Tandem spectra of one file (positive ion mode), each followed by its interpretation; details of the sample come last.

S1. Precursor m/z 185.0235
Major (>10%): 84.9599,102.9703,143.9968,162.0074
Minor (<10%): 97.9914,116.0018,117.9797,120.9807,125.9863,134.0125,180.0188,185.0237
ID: Likely calcium adduct ion: CaC5H9N2O3+. RT = 7.5 min

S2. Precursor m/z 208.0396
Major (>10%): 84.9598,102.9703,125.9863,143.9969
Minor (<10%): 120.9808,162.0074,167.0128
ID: Likely calcium adduct ion: CaC7H10N3O2+. RT = 7.7 min

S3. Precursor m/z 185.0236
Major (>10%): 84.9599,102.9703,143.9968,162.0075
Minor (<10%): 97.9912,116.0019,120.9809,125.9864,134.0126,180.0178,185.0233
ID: Likely calcium adduct ion: CaC5H9N2O3+. RT = 7.9 min

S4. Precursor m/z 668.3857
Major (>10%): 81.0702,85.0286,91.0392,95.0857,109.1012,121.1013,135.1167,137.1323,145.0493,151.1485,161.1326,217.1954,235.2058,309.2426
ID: Best ion formula, uncertain: C31H58NO14+. RT = 7.9 min.
Peaks:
  81.0702 C6H9+
  85.0286 C4H5O2+
  91.0392 C3H7O3+
  95.0857 C7H11+
  109.1012 C8H13+
  121.1013 C9H13+
  135.1167 C10H15+
  137.1323 C10H17+
  145.0493 C6H9O4+
  151.1485 C11H19+
  161.1326 C12H17+
  217.1954 C16H25+
  235.2058 C16H27O+
  309.2426 C19H33O3+

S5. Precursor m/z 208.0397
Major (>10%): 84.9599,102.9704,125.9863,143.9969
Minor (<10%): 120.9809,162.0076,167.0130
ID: Likely calcium adduct ion: CaC7H10N3O2+. RT = 8.3 min

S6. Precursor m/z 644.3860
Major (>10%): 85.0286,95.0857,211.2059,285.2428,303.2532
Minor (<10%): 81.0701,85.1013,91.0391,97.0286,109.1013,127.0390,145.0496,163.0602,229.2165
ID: Best ion formula, uncertain: C29H58NO14+. RT = 8.3 min.
Peaks:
  81.0701 C6H9+
  85.0286 C4H5O2+
  85.1013 C6H13+
  91.0391 C3H7O3+
  95.0857 C7H11+
  97.0286 C5H5O2+
  109.1013 C8H13+
  127.0390 C6H7O3+
  145.0496 C6H9O4+
  163.0602 C6H11O5+
  211.2059 C14H27O+
  229.2165 C14H29O2+
  285.2428 C17H33O3+
  303.2532 C17H35O4+

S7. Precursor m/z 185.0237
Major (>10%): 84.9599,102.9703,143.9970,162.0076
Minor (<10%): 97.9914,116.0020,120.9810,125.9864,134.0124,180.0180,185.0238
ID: Likely calcium adduct ion: CaC5H9N2O3+. RT = 8.5 min

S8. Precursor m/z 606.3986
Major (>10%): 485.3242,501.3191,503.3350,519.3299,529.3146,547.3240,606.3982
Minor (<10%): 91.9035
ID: Mass differences fit C3H9N to 547.3240. Formula candidates: C32H57NNaO8+ (score 0.26, explains 81%); C27H61NO11P+ (score 0.08, explains 81%). RT = 8.6 min

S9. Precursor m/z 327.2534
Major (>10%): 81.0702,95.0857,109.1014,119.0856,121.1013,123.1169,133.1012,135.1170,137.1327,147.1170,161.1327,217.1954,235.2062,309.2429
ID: Tentatively the lipid MG 16:2 (C19H34O4, [M+H]+). RT = 8.8 min.
Peaks:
  81.0702 C6H9+
  95.0857 C7H11+
  109.1014 C8H13+
  119.0856 C9H11+
  121.1013 C9H13+
  123.1169 C9H15+
  133.1012 C10H13+ (C9H22O4 lost)
  135.1170 C10H15+ (C9H20O4 lost)
  137.1327 C10H17+ (C9H18O4 lost)
  147.1170 C11H15+ (C8H20O4 lost)
  161.1327 C12H17+ (C7H18O4 lost)
  217.1954 C16H25+ (C3H10O4 lost)
  235.2062 C16H27O+ (C3H8O3 lost)
  309.2429 C19H33O3+ (H2O lost)

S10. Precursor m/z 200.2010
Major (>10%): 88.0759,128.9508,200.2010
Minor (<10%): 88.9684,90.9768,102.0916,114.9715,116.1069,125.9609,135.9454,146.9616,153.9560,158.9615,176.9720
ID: C12H26NO+; most likely C12H25NO as [M+H]+. No structure assigned. RT = 8.9 min

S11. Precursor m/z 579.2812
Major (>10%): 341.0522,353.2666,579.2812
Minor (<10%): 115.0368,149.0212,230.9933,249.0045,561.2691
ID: Probably SQMG 16:0, C25H48O11S, as [M+Na]+. RT = 8.9 min.
Peaks:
  115.0368 C3H8NaO3+
  249.0045 C6H10NaO7S+
  341.0522 C9H18NaO10S+
  353.2666 C19H38NaO4+
  579.2812 C25H48NaO11S+ precursor

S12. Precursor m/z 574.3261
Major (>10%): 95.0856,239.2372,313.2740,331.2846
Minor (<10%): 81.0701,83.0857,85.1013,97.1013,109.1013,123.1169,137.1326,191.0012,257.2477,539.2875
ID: Tentatively the lipid SQMG 16:0 (C25H48O11S, [M+NH4]+). RT = 9.0 min.
Peaks:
  81.0701 C6H9+
  83.0857 C6H11+
  85.1013 C6H13+
  95.0856 C7H11+
  97.1013 C7H13+
  109.1013 C8H13+
  123.1169 C9H15+
  239.2372 C16H31O+
  257.2477 C16H33O2+
  313.2740 C19H37O3+
  331.2846 C19H39O4+

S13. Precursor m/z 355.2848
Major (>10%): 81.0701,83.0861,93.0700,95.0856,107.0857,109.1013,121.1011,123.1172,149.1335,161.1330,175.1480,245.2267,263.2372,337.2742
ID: C21H39O4+; most likely C21H38O4 as [M+H]+. No structure assigned. RT = 9.3 min.
Peaks:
  81.0701 C6H9+
  83.0861 C6H11+
  93.0700 C7H9+
  95.0856 C7H11+
  107.0857 C8H11+
  109.1013 C8H13+
  121.1011 C9H13+
  123.1172 C9H15+
  149.1335 C11H17+
  161.1330 C12H17+ (C9H22O4 lost)
  175.1480 C13H19+ (C8H20O4 lost)
  245.2267 C18H29+ (C3H10O4 lost)
  263.2372 C18H31O+ (C3H8O3 lost)
  337.2742 C21H37O3+ (H2O lost)

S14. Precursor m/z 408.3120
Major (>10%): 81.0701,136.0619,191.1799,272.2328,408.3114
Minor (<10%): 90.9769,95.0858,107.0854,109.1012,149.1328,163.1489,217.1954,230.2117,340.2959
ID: C25H38N5+; most likely C25H37N5 as [M+H]+. No structure assigned. RT = 9.4 min.
Candidates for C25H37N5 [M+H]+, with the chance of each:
  0.07 C=C1CCC2C(C)(C)CCCC2(C)C1CCC(C)=CCn1cnc2ncnc(N)c21 (in silico)
  0.05 CC(C)=CCCC(C)=CCCC(C)=CCCC(C)=CCn1cnc2ncnc(N)c21
  0.04 CC(=CCn1cnc2ncnc(N)c21)CCC1(C)C(C)CCC2(C)C(C)=CCCC21 (in silico)
  0.03 CC(=CCn1cnc2ncnc(N)c21)CCC1(C)C2=CCCC(C)(C)C2CCC1C (in silico)
  0.81 not listed
Peaks:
  81.0701 C6H9+
  95.0858 C7H11+
  136.0619 C5H6N5+
  163.1489 C12H19+
  191.1799 C14H23+
  408.3114 C25H38N5+ precursor

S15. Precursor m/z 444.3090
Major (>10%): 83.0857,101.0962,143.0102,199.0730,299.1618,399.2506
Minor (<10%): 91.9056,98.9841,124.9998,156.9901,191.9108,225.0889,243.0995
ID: C20H47NO7P+; most likely C20H43O7P as [M+NH4]+. No structure assigned. RT = 9.4 min.
Candidates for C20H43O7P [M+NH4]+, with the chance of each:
  0.10 CCCCCCOCCOP(=O)(OCCOCCCC)OCCOCCCC (in silico)
  0.90 not listed
Peaks:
  83.0857 C6H11+
  98.9841 H4O4P+
  101.0962 C6H13O+
  143.0102 C2H8O5P+
  199.0730 C6H16O5P+
  299.1618 C12H28O6P+ (C8H19NO lost)
  399.2506 C18H40O7P+ (C2H7N lost)

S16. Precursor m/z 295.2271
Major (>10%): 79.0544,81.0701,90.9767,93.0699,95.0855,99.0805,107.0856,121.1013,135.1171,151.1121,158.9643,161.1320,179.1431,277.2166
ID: C18H31O3+; most likely C18H30O3 as [M+H]+. No structure assigned. RT = 9.4 min.
Peaks:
  79.0544 C6H7+
  81.0701 C6H9+
  93.0699 C7H9+
  95.0855 C7H11+
  99.0805 C6H11O+ (C12H20O2 lost)
  107.0856 C8H11+ (C10H20O3 lost)
  121.1013 C9H13+ (C9H18O3 lost)
  135.1171 C10H15+ (C8H16O3 lost)
  151.1121 C10H15O+ (C8H16O2 lost)
  161.1320 C12H17+ (C6H14O3 lost)
  179.1431 C12H19O+ (C6H12O2 lost)
  277.2166 C18H29O2+ (H2O lost)

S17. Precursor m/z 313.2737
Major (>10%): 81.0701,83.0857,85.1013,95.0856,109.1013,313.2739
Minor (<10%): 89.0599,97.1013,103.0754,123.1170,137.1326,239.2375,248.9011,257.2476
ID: Probably MG 16:0, C19H38O4, as [M+H-H2O]+. RT = 9.4 min.
Peaks:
  81.0701 C6H9+
  83.0857 C6H11+
  85.1013 C6H13+
  95.0856 C7H11+
  97.1013 C7H13+
  103.0754 C5H11O2+
  109.1013 C8H13+
  123.1170 C9H15+ (C10H22O3 lost)
  137.1326 C10H17+ (C9H20O3 lost)
  239.2375 C16H31O+ (C3H6O2 lost)
  257.2476 C16H33O2+ (C3H4O lost)
  313.2739 C19H37O3+ precursor

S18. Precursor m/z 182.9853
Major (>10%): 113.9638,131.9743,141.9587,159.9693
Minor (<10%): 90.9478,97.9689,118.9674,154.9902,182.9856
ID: Reads as inorganic or metal-containing ion. RT = 9.5 min

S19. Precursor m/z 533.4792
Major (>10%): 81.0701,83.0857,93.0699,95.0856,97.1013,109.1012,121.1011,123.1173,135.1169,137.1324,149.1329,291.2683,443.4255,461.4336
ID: C31H65O6+; most likely C31H64O6 as [M+H]+. No structure assigned. RT = 9.5 min.
Peaks:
  81.0701 C6H9+
  83.0857 C6H11+
  93.0699 C7H9+
  95.0856 C7H11+
  97.1013 C7H13+
  109.1012 C8H13+
  121.1011 C9H13+
  123.1173 C9H15+
  135.1169 C10H15+
  137.1324 C10H17+
  149.1329 C11H17+
  291.2683 C20H35O+
  443.4255 C31H55O+ (H10O5 lost)

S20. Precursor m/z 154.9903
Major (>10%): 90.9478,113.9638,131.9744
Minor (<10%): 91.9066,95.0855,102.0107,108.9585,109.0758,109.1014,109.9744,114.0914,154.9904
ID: Likely iron adduct ion: FeC4H7N2O+. RT = 9.6 min

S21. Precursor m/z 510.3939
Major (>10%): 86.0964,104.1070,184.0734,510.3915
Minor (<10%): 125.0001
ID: Probably LPC O-18:0, C26H56NO6P, as [M+H]+. RT = 9.8 min.
Peaks:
  86.0964 C5H12N+
  104.1070 C5H14NO+
  125.0001 C2H6O4P+
  184.0734 C5H15NO4P+
  510.3915 C26H57NO6P+ precursor

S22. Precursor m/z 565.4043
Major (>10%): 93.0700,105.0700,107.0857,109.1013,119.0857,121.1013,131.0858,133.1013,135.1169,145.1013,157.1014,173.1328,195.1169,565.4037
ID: [M+H]+ of C40H52O2; a weak lead is Canthaxanthin (Euglenanone), CC(C=CC=C(C)C=CC1=C(C)C(=O)CCC1(C)C)=CC=CC=C(C)C=CC=C(C)C=CC1=C(C)C(=O)CCC1(C)C or something close to it. This scan alone may not settle the call. RT = 9.9 min.
Candidates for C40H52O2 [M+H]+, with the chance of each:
  0.35 Canthaxanthin (Euglenanone), CC(C=CC=C(C)C=CC1=C(C)C(=O)CCC1(C)C)=CC=CC=C(C)C=CC=C(C)C=CC1=C(C)C(=O)CCC1(C)C
  0.07 CC(C=CC=C(C)C=CC1=CC(=O)C(C)CC1(C)C)=CC=CC=C(C)C=CC=C(C)C=CC1=C(C)C(=O)CCC1(C)C
  0.58 not listed
Peaks:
  93.0700 C7H9+
  105.0700 C8H9+
  107.0857 C8H11+
  109.1013 C8H13+
  119.0857 C9H11+
  121.1013 C9H13+
  131.0858 C10H11+
  133.1013 C10H13+
  135.1169 C10H15+
  145.1013 C11H13+
  157.1014 C12H13+
  173.1328 C13H17+
  195.1169 C15H15+
  565.4037 C40H53O2+ precursor

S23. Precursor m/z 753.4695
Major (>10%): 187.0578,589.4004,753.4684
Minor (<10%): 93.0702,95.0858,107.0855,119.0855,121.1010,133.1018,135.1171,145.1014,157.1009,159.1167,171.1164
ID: C46H66NaO7+; most likely C46H66O7 as [M+Na]+. No structure assigned. Likely class: Prenol lipids. RT = 10.2 min.
Peaks:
  95.0858 C7H11+
  107.0855 C8H11+
  119.0855 C9H11+
  133.1018 C10H13+
  135.1171 C10H15+
  145.1014 C11H13+
  157.1009 C12H13+
  171.1164 C13H15+
  187.0578 C6H12NaO5+
  589.4004 C40H54NaO2+ (C6H12O5 lost)
  753.4684 C46H66NaO7+ precursor

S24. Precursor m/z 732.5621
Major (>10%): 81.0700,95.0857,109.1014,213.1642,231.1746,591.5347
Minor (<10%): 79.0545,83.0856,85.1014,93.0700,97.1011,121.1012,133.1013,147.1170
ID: Formula candidates: C40H78NO10+ (score 0.85, explains 100%). If C40H78NO10+: peaks explained: 591.5347 C38H71O4+, 231.1746 C16H23O+, 213.1642 C16H21+, 147.1170 C11H15+, 133.1013 C10H13+, 121.1012 C9H13+, 109.1014 C8H13+, 97.1011 C7H13+, 95.0857 C7H11+, 93.0700 C7H9+, 85.1014 C6H13+, 83.0856 C6H11+, 81.0700 C6H9+, 79.0545 C6H7+. RT = 10.3 min

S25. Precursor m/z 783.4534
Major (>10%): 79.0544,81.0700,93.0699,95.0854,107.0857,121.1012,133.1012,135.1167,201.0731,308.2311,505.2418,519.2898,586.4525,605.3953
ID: Ion formula C41H67O14+; adduct and structure open. RT = 10.4 min.
Peaks:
  79.0544 C6H7+
  81.0700 C6H9+
  93.0699 C7H9+
  95.0854 C7H11+
  107.0857 C8H11+
  121.1012 C9H13+
  133.1012 C10H13+
  135.1167 C10H15+
  505.2418 C27H37O9+

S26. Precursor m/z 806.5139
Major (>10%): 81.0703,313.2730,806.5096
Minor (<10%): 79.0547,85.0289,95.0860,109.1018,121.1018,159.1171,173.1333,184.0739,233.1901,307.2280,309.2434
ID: Small ions: 159.1171 C12H15+, 121.1018 C9H13+, 109.1018 C8H13+, 95.0860 C7H11+, 85.0289 C4H5O2+, 81.0703 C6H9+, 79.0547 C6H7+. RT = 10.4 min

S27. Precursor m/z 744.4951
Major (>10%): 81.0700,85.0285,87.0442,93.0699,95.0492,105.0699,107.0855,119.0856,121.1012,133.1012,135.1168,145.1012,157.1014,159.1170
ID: Small ions: 159.1170 C12H15+, 157.1014 C12H13+, 145.1012 C11H13+, 135.1168 C10H15+, 133.1012 C10H13+, 121.1012 C9H13+, 119.0856 C9H11+, 107.0855 C8H11+, 105.0699 C8H9+, 95.0492 C6H7O+, 93.0699 C7H9+, 87.0442 C4H7O2+, 85.0285 C4H5O2+, 81.0700 C6H9+. Formula candidates: C43H71NO7P+ (score 0.13, explains 100%). RT = 10.4 min

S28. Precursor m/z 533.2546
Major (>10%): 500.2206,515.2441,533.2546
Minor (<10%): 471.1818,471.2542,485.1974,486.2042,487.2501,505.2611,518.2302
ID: C33H33N4O3+; most likely C33H32N4O3 as [M+H]+. No structure assigned. Likely class: Tetrapyrroles and derivatives. RT = 10.5 min.
Peaks:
  471.2542 C32H31N4+ (CH2O3 lost)
  487.2501 C32H31N4O+ (CH2O2 lost)
  500.2206 C32H28N4O2+•
  505.2611 C32H33N4O2+ (CO lost)
  515.2441 C33H31N4O2+ (H2O lost)
  533.2546 C33H33N4O3+ precursor

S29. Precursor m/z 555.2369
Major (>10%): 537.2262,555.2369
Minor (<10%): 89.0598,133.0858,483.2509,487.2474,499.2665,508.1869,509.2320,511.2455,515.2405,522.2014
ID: C33H32N4NaO3+; most likely C33H32N4O3 as [M+Na]+. No structure assigned. Likely class: Tetrapyrroles and derivatives. Another ion of the same compound would help confirm this. RT = 10.5 min.
Peaks:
  509.2320 C32H30N4NaO+ (CH2O2 lost)
  511.2455 C32H32N4NaO+ (CO2 lost)
  537.2262 C33H30N4NaO2+ (H2O lost)
  555.2369 C33H32N4NaO3+ precursor

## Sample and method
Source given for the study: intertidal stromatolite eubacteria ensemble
Acquired on: Q Exactive
Study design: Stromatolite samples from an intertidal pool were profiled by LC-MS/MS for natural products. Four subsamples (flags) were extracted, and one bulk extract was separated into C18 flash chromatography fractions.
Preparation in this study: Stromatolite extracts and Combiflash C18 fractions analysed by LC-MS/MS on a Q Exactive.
Sample: material: stromatolite; setting: intertidal pool; flag: 1
Project: South African Stromatolites 03/18 Scoenmakerskop
Accession: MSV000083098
